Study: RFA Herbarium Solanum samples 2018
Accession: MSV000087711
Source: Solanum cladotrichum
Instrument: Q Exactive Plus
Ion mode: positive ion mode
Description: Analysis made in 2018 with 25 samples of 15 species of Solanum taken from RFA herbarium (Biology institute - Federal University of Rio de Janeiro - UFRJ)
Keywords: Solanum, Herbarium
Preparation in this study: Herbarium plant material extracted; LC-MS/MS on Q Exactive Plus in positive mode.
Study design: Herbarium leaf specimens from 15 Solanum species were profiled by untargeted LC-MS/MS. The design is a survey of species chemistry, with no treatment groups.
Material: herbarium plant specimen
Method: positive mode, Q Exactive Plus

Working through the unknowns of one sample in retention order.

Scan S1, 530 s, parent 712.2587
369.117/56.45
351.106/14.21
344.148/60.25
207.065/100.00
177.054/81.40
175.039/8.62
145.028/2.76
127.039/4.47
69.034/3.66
Ion formula probably C36H42NO14+. Confidence 0.65.
Annotated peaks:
m/z 369.117 C17H21O9+
m/z 351.106 C17H19O8+
m/z 344.148 C19H22NO5+
m/z 207.065 C11H11O4+
m/z 177.054 C10H9O3+
m/z 175.039 C10H7O3+
m/z 127.039 C6H7O3+

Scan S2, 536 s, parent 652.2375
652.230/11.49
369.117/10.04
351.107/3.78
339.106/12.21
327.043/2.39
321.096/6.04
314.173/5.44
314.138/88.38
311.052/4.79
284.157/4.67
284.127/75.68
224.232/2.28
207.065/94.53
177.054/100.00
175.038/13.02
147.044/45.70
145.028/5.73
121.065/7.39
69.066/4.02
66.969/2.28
Likely formula C34H37NO12 ([M+H]+, ion C34H38NO12+). Class: Cinnamic acids and derivatives. This scan alone may not settle the call. Confidence 0.86.
Annotated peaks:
m/z 652.230 C34H38NO12+ precursor
m/z 369.117 C17H21O9+
m/z 321.096 C16H17O7+
m/z 314.138 C18H20NO4+
m/z 284.127 C17H18NO3+
m/z 207.065 C11H11O4+
m/z 177.054 C10H9O3+
m/z 175.038 C10H7O3+
m/z 147.044 C9H7O2+
m/z 145.028 C9H5O2+
m/z 121.065 C8H9O+

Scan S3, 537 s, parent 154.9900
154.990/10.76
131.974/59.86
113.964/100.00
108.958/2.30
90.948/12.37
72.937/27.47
Likely inorganic or metal-containing ion. Confidence 0.80.

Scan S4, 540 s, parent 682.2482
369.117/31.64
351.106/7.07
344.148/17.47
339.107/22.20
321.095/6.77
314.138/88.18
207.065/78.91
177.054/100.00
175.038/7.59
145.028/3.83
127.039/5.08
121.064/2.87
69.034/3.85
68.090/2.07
Ion formula probably C35H40NO13+. Confidence 0.51.
Annotated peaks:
m/z 369.117 C17H21O9+
m/z 344.148 C19H22NO5+
m/z 339.107 C16H19O8+
m/z 314.138 C18H20NO4+
m/z 207.065 C11H11O4+
m/z 177.054 C10H9O3+
m/z 175.038 C10H7O3+
m/z 127.039 C6H7O3+

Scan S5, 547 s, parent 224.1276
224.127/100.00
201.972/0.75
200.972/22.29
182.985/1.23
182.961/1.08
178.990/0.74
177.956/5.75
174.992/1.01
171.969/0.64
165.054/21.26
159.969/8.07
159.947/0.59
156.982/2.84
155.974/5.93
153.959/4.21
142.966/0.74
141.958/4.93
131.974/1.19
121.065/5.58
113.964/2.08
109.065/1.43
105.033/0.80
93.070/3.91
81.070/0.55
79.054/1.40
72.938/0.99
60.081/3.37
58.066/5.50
Ion formula probably C12H18NO3+.

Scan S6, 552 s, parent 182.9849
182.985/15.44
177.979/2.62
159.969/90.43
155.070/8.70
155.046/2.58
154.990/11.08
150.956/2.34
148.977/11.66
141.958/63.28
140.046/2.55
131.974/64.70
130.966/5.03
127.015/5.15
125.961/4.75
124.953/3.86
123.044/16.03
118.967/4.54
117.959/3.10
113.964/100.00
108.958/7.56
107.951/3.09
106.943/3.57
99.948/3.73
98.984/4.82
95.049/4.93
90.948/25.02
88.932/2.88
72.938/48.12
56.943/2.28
Likely inorganic or metal-containing ion. Confidence 0.80.

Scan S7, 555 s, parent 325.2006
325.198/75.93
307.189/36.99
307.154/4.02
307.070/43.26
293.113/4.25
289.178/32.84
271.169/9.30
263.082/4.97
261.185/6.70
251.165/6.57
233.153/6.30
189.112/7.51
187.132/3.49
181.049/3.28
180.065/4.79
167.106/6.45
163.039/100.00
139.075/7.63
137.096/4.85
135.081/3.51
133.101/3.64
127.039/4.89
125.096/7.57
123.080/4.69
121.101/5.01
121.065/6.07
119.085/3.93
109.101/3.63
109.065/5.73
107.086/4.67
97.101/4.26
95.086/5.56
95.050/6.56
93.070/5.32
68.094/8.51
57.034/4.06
Neutral losses: H2O to 307.189. Low-mass fragments fit 167.106 C10H15O2+, 139.075 C8H11O2+, 125.096 C8H13O+, 121.101 C9H13+, 121.065 C8H9O+, 109.065 C7H9O+, 95.086 C7H11+, 93.070 C7H9+. No formula scored well. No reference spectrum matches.

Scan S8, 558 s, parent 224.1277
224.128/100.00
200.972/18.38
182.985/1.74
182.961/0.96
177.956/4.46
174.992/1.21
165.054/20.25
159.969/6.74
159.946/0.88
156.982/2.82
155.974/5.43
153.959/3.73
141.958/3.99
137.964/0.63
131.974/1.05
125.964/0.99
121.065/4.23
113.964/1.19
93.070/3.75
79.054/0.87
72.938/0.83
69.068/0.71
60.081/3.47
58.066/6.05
Ion formula probably C12H18NO3+.

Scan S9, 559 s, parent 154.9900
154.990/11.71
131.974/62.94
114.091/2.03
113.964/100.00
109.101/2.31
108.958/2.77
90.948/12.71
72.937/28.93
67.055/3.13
Likely inorganic or metal-containing ion. Confidence 0.80.

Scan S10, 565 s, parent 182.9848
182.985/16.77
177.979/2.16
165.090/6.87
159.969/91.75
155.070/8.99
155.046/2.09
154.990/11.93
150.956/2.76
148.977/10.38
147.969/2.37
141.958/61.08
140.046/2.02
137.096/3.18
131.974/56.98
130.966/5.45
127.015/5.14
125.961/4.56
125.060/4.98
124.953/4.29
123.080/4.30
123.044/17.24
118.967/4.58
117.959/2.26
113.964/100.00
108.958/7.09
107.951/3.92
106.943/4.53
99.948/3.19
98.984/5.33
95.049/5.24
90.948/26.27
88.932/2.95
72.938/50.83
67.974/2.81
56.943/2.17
Likely inorganic or metal-containing ion. Confidence 0.80.

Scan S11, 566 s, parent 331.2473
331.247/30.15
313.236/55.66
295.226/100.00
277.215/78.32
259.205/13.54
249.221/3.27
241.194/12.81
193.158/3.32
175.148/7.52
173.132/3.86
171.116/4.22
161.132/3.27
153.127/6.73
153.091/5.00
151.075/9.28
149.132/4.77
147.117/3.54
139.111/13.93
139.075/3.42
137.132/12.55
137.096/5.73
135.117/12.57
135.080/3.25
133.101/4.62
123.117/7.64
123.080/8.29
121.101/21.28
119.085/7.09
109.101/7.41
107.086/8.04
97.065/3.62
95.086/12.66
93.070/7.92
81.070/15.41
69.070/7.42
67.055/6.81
Ion formula probably C18H35O5+. This spectrum alone may not be enough to confirm it. Confidence 0.71.
Annotated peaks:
m/z 331.247 C18H35O5+ precursor
m/z 313.236 C18H33O4+
m/z 295.226 C18H31O3+
m/z 277.215 C18H29O2+
m/z 259.205 C18H27O+
m/z 241.194 C18H25+
m/z 175.148 C13H19+
m/z 171.116 C13H15+
m/z 153.127 C10H17O+
m/z 153.091 C9H13O2+
m/z 151.075 C9H11O2+
m/z 149.132 C11H17+
m/z 139.111 C9H15O+
m/z 137.132 C10H17+
m/z 137.096 C9H13O+
m/z 135.117 C10H15+
m/z 133.101 C10H13+
m/z 123.117 C9H15+
m/z 123.080 C8H11O+
m/z 121.101 C9H13+
m/z 119.085 C9H11+
m/z 109.101 C8H13+
m/z 107.086 C8H11+
m/z 95.086 C7H11+
m/z 93.070 C7H9+
m/z 81.070 C6H9+
m/z 69.070 C5H9+
m/z 67.055 C5H7+

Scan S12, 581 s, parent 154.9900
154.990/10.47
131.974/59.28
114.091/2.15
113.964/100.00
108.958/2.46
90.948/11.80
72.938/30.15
Likely inorganic or metal-containing ion. Confidence 0.80.

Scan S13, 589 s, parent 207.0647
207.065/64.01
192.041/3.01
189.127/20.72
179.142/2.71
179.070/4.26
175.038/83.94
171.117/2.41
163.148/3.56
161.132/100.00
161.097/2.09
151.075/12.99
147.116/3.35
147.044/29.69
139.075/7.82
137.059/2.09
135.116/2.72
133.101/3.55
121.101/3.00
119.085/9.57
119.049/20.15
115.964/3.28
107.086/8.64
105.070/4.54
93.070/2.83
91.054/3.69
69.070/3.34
Composition C11H11O4+; not identified further. Confidence 1.00.
Annotated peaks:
m/z 207.065 C11H11O4+ precursor
m/z 179.070 C10H11O3+
m/z 175.038 C10H7O3+
m/z 151.075 C9H11O2+
m/z 147.044 C9H7O2+
m/z 119.085 C9H11+
m/z 119.049 C8H7O+
m/z 107.086 C8H11+
m/z 105.070 C8H9+

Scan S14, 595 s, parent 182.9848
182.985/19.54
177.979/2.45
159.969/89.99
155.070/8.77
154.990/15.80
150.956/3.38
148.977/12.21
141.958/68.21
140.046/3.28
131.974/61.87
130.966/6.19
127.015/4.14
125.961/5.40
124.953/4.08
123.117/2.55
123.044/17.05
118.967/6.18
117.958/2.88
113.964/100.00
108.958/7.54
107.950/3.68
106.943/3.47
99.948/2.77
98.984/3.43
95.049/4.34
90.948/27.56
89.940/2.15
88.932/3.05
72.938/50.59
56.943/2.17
Likely inorganic or metal-containing ion. Confidence 0.80.

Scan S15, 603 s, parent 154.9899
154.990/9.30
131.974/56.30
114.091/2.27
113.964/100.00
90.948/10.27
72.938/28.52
Likely inorganic or metal-containing ion. Confidence 0.80.

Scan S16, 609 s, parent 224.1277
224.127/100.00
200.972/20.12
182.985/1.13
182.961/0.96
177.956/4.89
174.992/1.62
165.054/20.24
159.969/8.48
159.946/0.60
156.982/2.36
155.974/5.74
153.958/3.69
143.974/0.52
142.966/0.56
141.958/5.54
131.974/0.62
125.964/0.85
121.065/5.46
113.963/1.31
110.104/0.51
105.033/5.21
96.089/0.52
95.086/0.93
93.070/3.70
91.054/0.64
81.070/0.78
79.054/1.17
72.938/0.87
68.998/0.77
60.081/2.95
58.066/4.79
Ion formula probably C12H18NO3+.
